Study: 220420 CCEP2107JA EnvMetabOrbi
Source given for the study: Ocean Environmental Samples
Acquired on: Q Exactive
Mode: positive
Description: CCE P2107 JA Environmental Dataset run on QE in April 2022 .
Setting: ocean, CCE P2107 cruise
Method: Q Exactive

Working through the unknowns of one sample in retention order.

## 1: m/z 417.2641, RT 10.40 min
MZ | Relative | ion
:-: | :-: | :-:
132.1021 | 999 | 
312.2983 | 690 | 
399.2531 | 528 | C25H35O4+ (loss of H2O)
417.2695 | 484 | 
95.0857 | 457 | C7H11+
107.0856 | 432 | C8H11+
119.0861 | 353 | C9H11+
93.0702 | 335 | C7H9+
105.0701 | 333 | C8H9+
109.1014 | 333 | C8H13+
121.1013 | 327 | 
81.0702 | 313 | C6H9+
133.1022 | 302 | 
149.0964 | 285 | C10H13O+
159.1172 | 282 | C12H15+
145.1016 | 263 | 
109.0650 | 249 | C7H9O+
157.1014 | 228 | C12H13+
171.1172 | 210 | C13H15+
147.1172 | 209 | C11H15+
151.1116 | 208 | C10H15O+
111.0805 | 208 | C7H11O+
85.0650 | 198 | C5H9O+
131.0859 | 196 | C10H11+
123.1169 | 193 | C9H15+
91.0542 | 186 | C7H7+
123.0807 | 184 | C8H11O+
95.0495 | 184 | C6H7O+
147.0808 | 183 | C10H11O+
311.2964 | 180 | 
137.0965 | 177 | C9H13O+
385.2382 | 174 | C24H33O4+ (loss of CH4O)
135.1170 | 174 | C10H15+
161.0965 | 171 | C11H13O+
97.0649 | 165 | C6H9O+
121.0650 | 152 | C8H9O+
Call: Composition C25H37O5+; not identified further. Estimated probability 0.99.

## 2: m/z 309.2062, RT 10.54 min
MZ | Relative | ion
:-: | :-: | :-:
137.0599 | 999 | C8H9O2+
277.1808 | 776 | C17H25O3+ (loss of CH4O)
295.1908 | 265 | C17H27O4+ (loss of CH2)
81.0703 | 196 | C6H9+
249.1855 | 183 | C16H25O2+ (loss of C2H4O2)
231.1747 | 177 | C16H23O+ (loss of C2H6O3)
111.0442 | 168 | C6H7O2+
95.0856 | 163 | C7H11+
109.1014 | 142 | C8H13+
121.1013 | 138 | 
161.0967 | 122 | C11H13O+
133.0648 | 114 | C9H9O+
107.0858 | 113 | C8H11+
277.2100 | 111 | 
147.1167 | 110 | C11H15+
133.1012 | 109 | 
203.1801 | 108 | C15H23+
165.0910 | 98 | C10H13O2+
119.0856 | 89 | C9H11+
175.1117 | 88 | C12H15O+
123.1170 | 87 | C9H15+
93.0697 | 85 | C7H9+
123.0807 | 84 | C8H11O+
149.0972 | 81 | C10H13O+
161.1323 | 79 | C12H17+
135.1167 | 77 | C10H15+
105.0700 | 69 | C8H9+
179.1071 | 64 | C11H15O2+
213.1640 | 62 | C16H21+ (loss of C2H8O4)
85.0649 | 59 | C5H9O+
171.1170 | 59 | 
159.1168 | 55 | C12H15+
109.0648 | 55 | C7H9O+
163.1121 | 53 | C11H15O+
137.1326 | 53 | C10H17+
221.1906 | 52 | C15H25O+ (loss of C3H4O3)
Call: C18H29O4+; most likely C18H28O4 as [M+H]+. No structure assigned. Estimated probability 0.79.

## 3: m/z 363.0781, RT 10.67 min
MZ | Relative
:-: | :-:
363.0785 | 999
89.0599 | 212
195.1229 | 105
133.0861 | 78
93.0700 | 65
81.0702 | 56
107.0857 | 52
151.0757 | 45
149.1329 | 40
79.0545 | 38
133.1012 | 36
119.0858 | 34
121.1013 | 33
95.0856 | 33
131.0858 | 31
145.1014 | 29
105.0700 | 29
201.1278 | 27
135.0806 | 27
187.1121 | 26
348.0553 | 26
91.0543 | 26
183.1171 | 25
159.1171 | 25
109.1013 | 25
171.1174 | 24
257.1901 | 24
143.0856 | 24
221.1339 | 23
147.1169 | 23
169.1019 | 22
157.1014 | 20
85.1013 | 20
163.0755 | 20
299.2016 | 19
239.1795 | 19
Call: By mass alone: 159.1171 C12H15+, 157.1014 C12H13+, 151.0757 C9H11O2+, 149.1329 C11H17+, 147.1169 C11H15+, 143.0856 C11H11+, 135.0806 C9H11O+, 131.0858 C10H11+, 119.0858 C9H11+, 109.1013 C8H13+, 107.0857 C8H11+, 105.0700 C8H9+, 95.0856 C7H11+, 93.0700 C7H9+, 91.0543 C7H7+, 89.0599 C4H9O2+, 85.1013 C6H13+, 81.0702 C6H9+, 79.0545 C6H7+. Commonly read as 89.0599 (polyethylene glycol unit), though other structures fit. Candidate ion formulas, none certain: C14H20ClN2O5S+, score 0.21. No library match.

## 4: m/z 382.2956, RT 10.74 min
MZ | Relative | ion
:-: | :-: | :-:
221.1541 | 999 | C14H21O2+
89.0599 | 301 | 
365.3163 | 193 | 
249.1852 | 178 | C16H25O2+
90.0632 | 123 | 
133.0861 | 84 | 
197.1286 | 82 | 
305.2122 | 80 | C19H29O3+ (loss of C3H11NO)
134.0895 | 66 | 
196.1267 | 62 | 
337.2360 | 60 | 
195.1233 | 56 | 
91.0641 | 52 | 
85.1013 | 47 | C6H13+
95.0856 | 44 | C7H11+
81.0700 | 37 | 
135.0908 | 34 | 
Call: C22H40NO4+; most likely C22H36O4 as [M+NH4]+. No structure assigned. Estimated probability 0.84.

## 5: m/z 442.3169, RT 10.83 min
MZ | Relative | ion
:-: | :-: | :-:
117.0548 | 999 | C5H9O3+
299.1487 | 139 | C15H23O6+
165.0913 | 133 | C10H13O2+
121.0651 | 125 | C8H9O+
85.1014 | 97 | C6H13+
291.2328 | 76 | C19H31O2+
87.0442 | 64 | C4H7O2+
81.0702 | 47 | C6H9+
109.1014 | 46 | C8H13+
247.2055 | 42 | C17H27O+
95.0856 | 40 | 
135.0810 | 37 | 
221.1182 | 36 | 
107.0857 | 32 | 
121.1013 | 32 | 
135.1173 | 31 | 
Call: [M+NH4]+ of C24H40O6; a weak lead is CCCCCCCCCc1ccc(OCCOCCOCCOCC(=O)OC)cc1 or something close to it. Estimated probability 0.51.
Candidates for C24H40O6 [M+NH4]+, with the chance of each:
  CCCCCCCCCc1ccc(OCCOCCOCCOCC(=O)OC)cc1, p=0.17
  not listed, p=0.83

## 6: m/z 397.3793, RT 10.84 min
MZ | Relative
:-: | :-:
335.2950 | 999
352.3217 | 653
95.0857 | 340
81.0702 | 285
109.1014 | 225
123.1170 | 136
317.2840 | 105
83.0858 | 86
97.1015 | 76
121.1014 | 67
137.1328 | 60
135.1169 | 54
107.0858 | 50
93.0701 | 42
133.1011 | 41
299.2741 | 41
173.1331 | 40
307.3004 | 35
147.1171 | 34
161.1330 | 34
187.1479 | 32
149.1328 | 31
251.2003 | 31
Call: Mass differences fit C2H7N to 352.3217. By mass alone: 137.1328 C10H17+, 135.1169 C10H15+, 123.1170 C9H15+, 109.1014 C8H13+, 97.1015 C7H13+, 95.0857 C7H11+, 83.0858 C6H11+, 81.0702 C6H9+. Candidate ion formulas, none certain: C24H49N2O2+, score 0.28. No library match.

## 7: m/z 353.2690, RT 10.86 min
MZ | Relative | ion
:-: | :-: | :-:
336.2986 | 999 | 
95.0857 | 951 | C7H11+
81.0701 | 703 | C6H9+
109.1013 | 677 | C8H13+
121.1014 | 382 | 
107.0857 | 368 | C8H11+
83.0858 | 278 | C6H11+
135.1170 | 278 | C10H15+
318.2871 | 240 | 
93.0700 | 224 | C7H9+
119.0859 | 220 | C9H11+
133.1015 | 213 | 
159.1169 | 213 | C12H15+
123.1171 | 210 | C9H15+
145.1011 | 209 | 
96.0891 | 200 | 
147.1166 | 195 | C11H15+
105.0702 | 194 | C8H9+
173.1328 | 190 | C13H17+
97.1016 | 185 | C7H13+
161.1332 | 172 | C12H17+
317.2478 | 172 | C21H33O2+ (loss of 2 H2O)
137.1325 | 157 | C10H17+
187.1490 | 154 | C14H19+
335.2604 | 151 | 
82.0735 | 136 | 
308.3026 | 136 | 
131.0857 | 135 | C10H11+
149.1329 | 131 | C11H17+
157.1015 | 125 | C12H13+
175.1486 | 118 | C13H19+
110.1046 | 112 | 
137.0964 | 109 | C9H13O+
163.1481 | 108 | C12H19+
143.0855 | 102 | C11H11+
201.1640 | 100 | 
Call: C21H37O4+; most likely C21H36O4 as [M+H]+. No structure assigned. Estimated probability 0.85.

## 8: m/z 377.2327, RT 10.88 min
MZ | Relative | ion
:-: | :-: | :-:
89.0599 | 999 | 
195.1230 | 585 | C8H19O5+
133.0862 | 518 | 
119.0856 | 343 | C9H11+
91.0544 | 255 | C7H7+
133.1009 | 252 | 
95.0860 | 228 | C7H11+
93.0701 | 225 | C7H9+
125.0602 | 222 | C7H9O2+
105.0701 | 218 | C8H9+
81.0701 | 206 | C6H9+
85.0649 | 205 | C5H9O+
137.0600 | 189 | C8H9O2+
97.0648 | 188 | C6H9O+
109.1016 | 175 | C8H13+
111.0441 | 161 | C6H7O2+
147.1172 | 156 | C11H15+
107.0856 | 155 | C8H11+
115.0755 | 149 | C6H11O2+
159.1174 | 142 | C12H15+
83.0494 | 141 | C5H7O+
121.1012 | 135 | 
143.0856 | 132 | C11H11+
127.0756 | 128 | C7H11O2+
131.0857 | 126 | C10H11+
157.1015 | 126 | C12H13+
129.0697 | 124 | C10H9+
179.0705 | 122 | C10H11O3+
143.0706 | 117 | C7H11O3+
147.0804 | 110 | C10H11O+
95.0492 | 109 | C6H7O+
123.0809 | 108 | C8H11O+
109.0651 | 99 | C7H9O+
79.0541 | 98 | C6H7+
101.0601 | 97 | C5H9O2+
175.1478 | 96 | C13H19+
Call: C22H33O5+; most likely C22H32O5 as [M+H]+. No structure assigned. Estimated probability 0.86.

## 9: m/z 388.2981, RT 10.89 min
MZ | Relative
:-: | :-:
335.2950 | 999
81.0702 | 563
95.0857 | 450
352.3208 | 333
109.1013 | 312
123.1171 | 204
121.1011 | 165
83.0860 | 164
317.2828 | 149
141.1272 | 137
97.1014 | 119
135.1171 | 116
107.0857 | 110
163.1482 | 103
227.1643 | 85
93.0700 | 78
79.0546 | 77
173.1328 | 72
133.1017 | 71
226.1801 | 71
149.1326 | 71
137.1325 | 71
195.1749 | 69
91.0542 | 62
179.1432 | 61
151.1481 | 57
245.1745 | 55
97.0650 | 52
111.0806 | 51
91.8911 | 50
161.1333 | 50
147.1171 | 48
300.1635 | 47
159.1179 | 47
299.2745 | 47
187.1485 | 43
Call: Mass differences fit HCl to 352.3208. By mass alone: 173.1328 C13H17+, 163.1482 C12H19+, 151.1481 C11H19+, 149.1326 C11H17+, 141.1272 C9H17O+, 137.1325 C10H17+, 135.1171 C10H15+, 123.1171 C9H15+, 111.0806 C7H11O+, 109.1013 C8H13+, 107.0857 C8H11+, 97.1014 C7H13+, 97.0650 C6H9O+, 95.0857 C7H11+, 93.0700 C7H9+, 91.0542 C7H7+, 83.0860 C6H11+, 81.0702 C6H9+, 79.0546 C6H7+. Candidate ion formulas, none certain: C21H43NO3P+, score 0.10. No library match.

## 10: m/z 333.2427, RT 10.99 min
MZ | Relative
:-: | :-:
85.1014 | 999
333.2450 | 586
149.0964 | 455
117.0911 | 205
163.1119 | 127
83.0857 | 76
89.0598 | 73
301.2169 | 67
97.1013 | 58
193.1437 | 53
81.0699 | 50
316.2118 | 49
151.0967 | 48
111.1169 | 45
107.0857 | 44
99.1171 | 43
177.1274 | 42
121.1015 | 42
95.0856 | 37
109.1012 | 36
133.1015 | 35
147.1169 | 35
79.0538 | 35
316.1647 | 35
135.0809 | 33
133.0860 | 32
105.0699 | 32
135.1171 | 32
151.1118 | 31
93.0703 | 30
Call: Candidate ion formulas, none certain: C21H33O3+, score 0.85. Assuming C21H33O3+: fragments: 301.2169 C20H29O2+, 177.1274 C12H17O+, 163.1119 C11H15O+, 149.0964 C10H13O+, 117.0911 C6H13O2+, 111.1169 C8H15+, 107.0857 C8H11+, 99.1171 C7H15+, 97.1013 C7H13+, 85.1014 C6H13+, 83.0857 C6H11+, 81.0699 C6H9+. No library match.
